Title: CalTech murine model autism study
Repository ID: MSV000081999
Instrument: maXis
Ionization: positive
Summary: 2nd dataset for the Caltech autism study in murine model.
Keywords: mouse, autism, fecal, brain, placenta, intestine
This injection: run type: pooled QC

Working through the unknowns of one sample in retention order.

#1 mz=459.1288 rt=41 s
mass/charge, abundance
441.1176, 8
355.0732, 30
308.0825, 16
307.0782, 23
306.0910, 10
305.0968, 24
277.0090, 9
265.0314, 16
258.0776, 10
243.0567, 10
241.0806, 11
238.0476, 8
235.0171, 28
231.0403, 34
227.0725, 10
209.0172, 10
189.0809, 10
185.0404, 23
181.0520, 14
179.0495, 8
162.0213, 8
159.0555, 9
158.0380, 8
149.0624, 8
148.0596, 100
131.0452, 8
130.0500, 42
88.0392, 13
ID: Small ions: 130.0500 C5H8NO3+, 88.0392 C3H6NO2+.

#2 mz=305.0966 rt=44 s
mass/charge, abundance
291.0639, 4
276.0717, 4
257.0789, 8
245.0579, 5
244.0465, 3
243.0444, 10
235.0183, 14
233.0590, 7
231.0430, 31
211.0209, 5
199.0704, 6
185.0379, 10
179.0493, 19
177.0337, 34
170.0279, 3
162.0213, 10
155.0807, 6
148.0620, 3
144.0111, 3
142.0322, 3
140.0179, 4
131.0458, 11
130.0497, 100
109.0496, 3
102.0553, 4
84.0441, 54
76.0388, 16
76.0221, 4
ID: Ion C11H17N2O8+, likely [M+H]+ of C11H16N2O8; structure open. (p = 0.88).
Candidates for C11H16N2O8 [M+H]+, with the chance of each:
spaglumic acid, CC(=O)NC(CC(=O)O)C(=O)NC(CCC(=O)O)C(=O)O: 13%
CC(=O)NC(CC(=O)NC(CCC(=O)O)C(=O)O)C(=O)O: 8%
none of these: 79%
Assigned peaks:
76.0388: C2H6NO2+
84.0441: C4H6NO+
130.0497: C5H8NO3+
131.0458: C4H7N2O3+
140.0179: C2H6NO6+
155.0807: C7H11N2O2+
199.0704: C8H11N2O4+
235.0183: C6H7N2O8+ loss of C5H10
276.0717: C10H14NO8+ loss of CH3N

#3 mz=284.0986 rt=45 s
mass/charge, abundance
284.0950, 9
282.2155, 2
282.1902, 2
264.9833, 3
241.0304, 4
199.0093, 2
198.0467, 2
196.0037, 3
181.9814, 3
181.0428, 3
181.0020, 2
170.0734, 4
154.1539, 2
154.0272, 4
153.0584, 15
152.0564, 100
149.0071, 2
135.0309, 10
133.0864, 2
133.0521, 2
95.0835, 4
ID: The ion is C10H14N5O5+. This scan alone may not settle the call. (p = 0.94).
Assigned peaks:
135.0309: C7H5NO2+•
152.0564: C5H6N5O+

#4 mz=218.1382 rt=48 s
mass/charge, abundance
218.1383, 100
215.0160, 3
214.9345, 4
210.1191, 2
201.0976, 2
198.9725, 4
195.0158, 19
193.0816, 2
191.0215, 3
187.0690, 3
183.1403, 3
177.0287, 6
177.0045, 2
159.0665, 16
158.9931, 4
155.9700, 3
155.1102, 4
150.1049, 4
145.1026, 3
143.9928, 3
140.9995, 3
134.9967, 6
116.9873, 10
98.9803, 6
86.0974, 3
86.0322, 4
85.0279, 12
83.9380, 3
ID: Ion formula probably C10H20NO4+.

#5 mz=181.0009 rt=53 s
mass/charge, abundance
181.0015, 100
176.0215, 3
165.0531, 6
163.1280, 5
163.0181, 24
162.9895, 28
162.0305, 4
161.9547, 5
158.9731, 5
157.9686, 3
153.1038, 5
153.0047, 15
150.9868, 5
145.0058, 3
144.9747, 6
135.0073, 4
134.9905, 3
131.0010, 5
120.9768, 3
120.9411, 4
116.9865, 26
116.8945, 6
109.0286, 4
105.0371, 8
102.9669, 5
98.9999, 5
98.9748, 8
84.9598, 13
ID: Mass differences fit H2O to 162.9895, CO to 153.0047.

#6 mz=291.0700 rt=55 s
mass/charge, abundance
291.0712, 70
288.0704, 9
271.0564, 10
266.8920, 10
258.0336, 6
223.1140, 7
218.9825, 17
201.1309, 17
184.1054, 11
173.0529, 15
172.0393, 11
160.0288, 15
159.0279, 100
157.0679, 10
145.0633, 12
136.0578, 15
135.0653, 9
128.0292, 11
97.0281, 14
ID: [M+Na]+ of C10H12N4O5, probably Inosine, O=c1nc[nH]c2c1ncn2C1OC(CO)C(O)C1O. Likely class: Purine nucleosides. This ion alone may not settle the call. (p = 0.85).
Assigned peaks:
97.0281: C5H5O2+
145.0633: C8H7N3+•
159.0279: C5H4N4NaO+
291.0712: C10H12N4NaO5+ precursor

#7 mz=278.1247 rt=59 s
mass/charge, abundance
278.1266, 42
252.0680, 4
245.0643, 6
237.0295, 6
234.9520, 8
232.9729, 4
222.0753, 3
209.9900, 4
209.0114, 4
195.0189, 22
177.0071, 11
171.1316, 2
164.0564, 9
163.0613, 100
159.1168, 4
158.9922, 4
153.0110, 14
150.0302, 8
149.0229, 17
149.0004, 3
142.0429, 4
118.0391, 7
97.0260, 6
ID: Tentatively Queuine, Nc1nc2[nH]cc(CNC3C=CC(O)C3O)c2c(=O)[nH]1 or a related isomer (C12H15N5O3, [M+H]+). (p = 0.55).
Candidates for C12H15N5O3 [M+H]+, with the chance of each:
Queuine, Nc1nc2[nH]cc(CNC3C=CC(O)C3O)c2c(=O)[nH]1: 33%
none of these: 67%
Assigned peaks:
118.0391: C6H4N3+
149.0229: C8H5O3+
150.0302: C6H4N3O2+
163.0613: C7H7N4O+
164.0564: C6H6N5O+
278.1266: C12H16N5O3+ precursor

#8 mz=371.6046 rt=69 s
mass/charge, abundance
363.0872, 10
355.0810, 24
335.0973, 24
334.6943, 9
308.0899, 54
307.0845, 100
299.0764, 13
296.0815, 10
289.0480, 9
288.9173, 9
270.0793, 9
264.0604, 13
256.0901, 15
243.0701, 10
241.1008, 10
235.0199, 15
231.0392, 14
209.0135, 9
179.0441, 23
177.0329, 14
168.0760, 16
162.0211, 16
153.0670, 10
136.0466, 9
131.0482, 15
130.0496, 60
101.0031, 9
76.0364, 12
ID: Small ions: 168.0760 C7H10N3O2+, 130.0496 C5H8NO3+.

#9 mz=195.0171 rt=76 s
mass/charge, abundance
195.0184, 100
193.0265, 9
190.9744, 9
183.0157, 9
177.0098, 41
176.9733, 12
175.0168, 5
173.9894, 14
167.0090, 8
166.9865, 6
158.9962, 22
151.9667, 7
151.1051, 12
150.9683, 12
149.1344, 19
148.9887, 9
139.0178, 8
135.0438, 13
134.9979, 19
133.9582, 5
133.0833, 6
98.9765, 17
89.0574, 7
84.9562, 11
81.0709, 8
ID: Mass differences fit C2H4 to 166.9865, 2 H2O to 158.9962.

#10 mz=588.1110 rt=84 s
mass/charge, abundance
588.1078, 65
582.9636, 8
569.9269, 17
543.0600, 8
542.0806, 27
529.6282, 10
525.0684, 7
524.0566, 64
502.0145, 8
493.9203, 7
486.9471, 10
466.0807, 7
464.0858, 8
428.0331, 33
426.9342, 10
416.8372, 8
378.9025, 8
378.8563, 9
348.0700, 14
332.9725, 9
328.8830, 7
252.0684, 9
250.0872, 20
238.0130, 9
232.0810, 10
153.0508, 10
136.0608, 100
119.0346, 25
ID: Ion formula probably C17H28N5O14P2+. Likely class: Purine nucleotides. (p = 0.58).
Candidates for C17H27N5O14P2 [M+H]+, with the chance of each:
Nc1ncnc2c1ncn2C1OC(COP(=O)(O)CP(=O)(O)OC2OC(CO)C(O)C(O)C2O)C(O)C1O: 39%
Nc1ncnc2c1ncn2C1OC(COP(=O)(O)OP(=O)(O)OC2CC(CO)C(O)C(O)C2O)C(O)C1O: 8%
CCOC1OC(COP(=O)(O)OP(=O)(O)OCC2OC(n3cnc4c(N)ncnc43)C(O)C2O)C(O)C1O: 5%
none of these: 48%
Assigned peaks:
153.0508: C3H9N2O5+
524.0566: C15H20N5O12P2+ loss of C2H8O2
542.0806: C16H24N4O13P2+•
588.1078: C17H28N5O14P2+ precursor

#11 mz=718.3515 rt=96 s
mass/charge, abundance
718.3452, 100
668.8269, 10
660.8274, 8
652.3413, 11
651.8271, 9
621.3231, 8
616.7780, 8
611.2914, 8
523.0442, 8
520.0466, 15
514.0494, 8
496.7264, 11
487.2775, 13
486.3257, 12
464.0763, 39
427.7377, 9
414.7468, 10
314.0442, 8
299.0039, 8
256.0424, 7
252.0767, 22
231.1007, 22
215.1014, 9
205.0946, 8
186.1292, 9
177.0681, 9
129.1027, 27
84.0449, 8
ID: Small ions: 129.1027 C6H13N2O+, 84.0449 C4H6NO+. Possible markers: 84.0449 (glutamate or glutamine fragment).

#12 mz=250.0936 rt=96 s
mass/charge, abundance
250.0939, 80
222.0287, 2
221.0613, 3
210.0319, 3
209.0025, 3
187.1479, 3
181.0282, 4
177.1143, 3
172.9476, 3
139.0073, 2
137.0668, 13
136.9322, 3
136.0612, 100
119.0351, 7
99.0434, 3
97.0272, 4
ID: The ion is C10H12N5O3+. (p = 1.00).
Candidates, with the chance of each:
Adenosine, Nc1ncnc2c1ncn2C1OC(CO)C(O)C1O as [M+H-H2O]+: 30%
Nc1ncnc2c1ncn2C1OC(CO)=CC1O as [M+H]+: 7%
5-(6-aminopurin-9-yl)-3-hydroxyoxolane-2-carbaldehyde, Nc1ncnc2c1ncn2C1CC(O)C(C=O)O1 as [M+H]+: 5%
none of these: 58%
Assigned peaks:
119.0351: C5H3N4+
136.0612: C5H6N5+
250.0939: C10H12N5O3+ precursor

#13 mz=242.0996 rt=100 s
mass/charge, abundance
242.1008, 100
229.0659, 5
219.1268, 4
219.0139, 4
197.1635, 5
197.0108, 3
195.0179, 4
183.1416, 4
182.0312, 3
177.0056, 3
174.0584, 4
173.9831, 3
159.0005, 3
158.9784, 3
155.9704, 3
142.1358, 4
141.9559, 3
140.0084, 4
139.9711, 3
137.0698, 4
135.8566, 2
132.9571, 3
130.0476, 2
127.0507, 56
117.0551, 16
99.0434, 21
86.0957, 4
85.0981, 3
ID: Tentatively pantothenic acid, CC(C)(CO)C(O)C(=O)NCCC(=O)O (C9H17NO5, [M+Na]+). This ion alone may not settle the call. (p = 0.53).
Assigned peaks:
86.0957: C5H12N+
99.0434: C5H7O2+
117.0551: C5H9O3+
242.1008: C9H17NNaO5+ precursor

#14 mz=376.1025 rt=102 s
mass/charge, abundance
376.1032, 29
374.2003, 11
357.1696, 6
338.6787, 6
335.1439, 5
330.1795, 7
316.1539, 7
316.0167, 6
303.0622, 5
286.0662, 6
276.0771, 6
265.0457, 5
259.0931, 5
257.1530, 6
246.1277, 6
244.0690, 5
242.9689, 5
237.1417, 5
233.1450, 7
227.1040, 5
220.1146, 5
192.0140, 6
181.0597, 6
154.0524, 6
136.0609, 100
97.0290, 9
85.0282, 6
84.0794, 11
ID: Ion formula probably C12H19N5O7P+. This scan alone may not settle the call. (p = 0.71).
Candidates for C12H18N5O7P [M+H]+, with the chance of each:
CCOP(=O)(O)OCC1OC(n2cnc3c(N)ncnc32)C(O)C1O: 23%
COP(=O)(OC)OCC1OC(n2cnc3c(N)ncnc32)C(O)C1O: 3%
CCOC1C(O)C(COP(=O)(O)O)OC1n1cnc2c(N)ncnc21: 3%
none of these: 71%
Assigned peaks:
85.0282: C4H5O2+
97.0290: C5H5O2+
181.0597: C8H9N2O3+
244.0690: C5H15N3O6P+
376.1032: C12H19N5O7P+ precursor

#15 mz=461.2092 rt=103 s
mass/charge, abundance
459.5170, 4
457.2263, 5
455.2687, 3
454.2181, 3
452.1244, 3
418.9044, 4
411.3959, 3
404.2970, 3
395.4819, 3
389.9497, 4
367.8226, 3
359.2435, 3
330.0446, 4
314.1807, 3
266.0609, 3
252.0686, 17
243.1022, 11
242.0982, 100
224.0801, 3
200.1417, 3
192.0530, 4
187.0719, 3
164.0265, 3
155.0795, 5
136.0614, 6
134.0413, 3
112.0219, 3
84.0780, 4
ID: [2M+Na]+ of C9H17NO5, probably pantothenic acid, CC(C)(CO)C(O)C(=O)NCCC(=O)O. Likely class: Organooxygen compounds. This ion alone may not settle the call. (p = 0.84).
Assigned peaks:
155.0795: C5H12N2NaO2+
252.0686: C6H15NNaO8+

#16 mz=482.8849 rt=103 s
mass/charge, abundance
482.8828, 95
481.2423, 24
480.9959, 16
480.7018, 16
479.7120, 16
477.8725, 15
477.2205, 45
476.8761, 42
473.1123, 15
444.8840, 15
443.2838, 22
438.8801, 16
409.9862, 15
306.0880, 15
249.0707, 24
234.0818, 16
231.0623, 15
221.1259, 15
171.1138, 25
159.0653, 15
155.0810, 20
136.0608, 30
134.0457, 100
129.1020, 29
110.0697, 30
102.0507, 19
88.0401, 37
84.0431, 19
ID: Small ions: 134.0457 C5H4N5+, 129.1020 C6H13N2O+.

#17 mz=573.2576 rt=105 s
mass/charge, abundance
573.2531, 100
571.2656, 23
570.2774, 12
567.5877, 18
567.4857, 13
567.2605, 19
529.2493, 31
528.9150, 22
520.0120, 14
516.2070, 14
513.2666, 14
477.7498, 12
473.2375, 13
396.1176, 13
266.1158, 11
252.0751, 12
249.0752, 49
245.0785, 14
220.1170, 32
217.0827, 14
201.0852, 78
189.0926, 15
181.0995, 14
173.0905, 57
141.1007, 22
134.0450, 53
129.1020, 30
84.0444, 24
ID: Small ions: 129.1020 C6H13N2O+, 84.0444 C4H6NO+. Possible markers: 84.0444 (glutamate or glutamine fragment).

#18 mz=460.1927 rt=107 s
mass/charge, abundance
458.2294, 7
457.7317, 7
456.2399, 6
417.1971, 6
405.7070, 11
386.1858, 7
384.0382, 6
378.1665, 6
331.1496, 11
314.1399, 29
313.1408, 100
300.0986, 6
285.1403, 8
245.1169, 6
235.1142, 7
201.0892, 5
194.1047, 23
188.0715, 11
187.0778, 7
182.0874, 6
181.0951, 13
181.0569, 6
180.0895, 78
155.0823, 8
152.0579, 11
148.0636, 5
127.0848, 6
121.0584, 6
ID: Tentatively 5-methyltetrahydrofolic acid, CN1c2c(nc(N)[nH]c2=O)NCC1CNc1ccc(C(=O)NC(CCC(=O)O)C(=O)O)cc1 (C20H25N7O6, [M+H]+). Likely class: Pteridines and derivatives. (p = 0.56).
Candidates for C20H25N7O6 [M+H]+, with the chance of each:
5-methyltetrahydrofolic acid, CN1c2c(nc(N)[nH]c2=O)NCC1CNc1ccc(C(=O)NC(CCC(=O)O)C(=O)O)cc1: 56%
Nc1nc2c(c(=O)[nH]1)NC(CCNc1ccc(C(=O)NC(CCC(=O)O)C(=O)O)cc1)CN2: 7%
none of these: 37%
Assigned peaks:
152.0579: C7H8N2O2+•
180.0895: C9H12N2O2+•
194.1047: C10H14N2O2+•
235.1142: C6H15N6O4+
245.1169: C15H17O3+
313.1408: C15H17N6O2+
314.1399: C19H16N5+
331.1496: C15H19N6O3+

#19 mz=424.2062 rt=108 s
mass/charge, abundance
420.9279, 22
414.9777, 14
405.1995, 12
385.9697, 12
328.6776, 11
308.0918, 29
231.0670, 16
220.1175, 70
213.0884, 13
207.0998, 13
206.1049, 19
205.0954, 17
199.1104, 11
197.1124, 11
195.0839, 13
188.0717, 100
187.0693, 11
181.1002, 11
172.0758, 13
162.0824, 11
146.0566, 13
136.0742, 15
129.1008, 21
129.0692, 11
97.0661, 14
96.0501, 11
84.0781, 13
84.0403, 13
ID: Small ions: 129.0692 C10H9+.
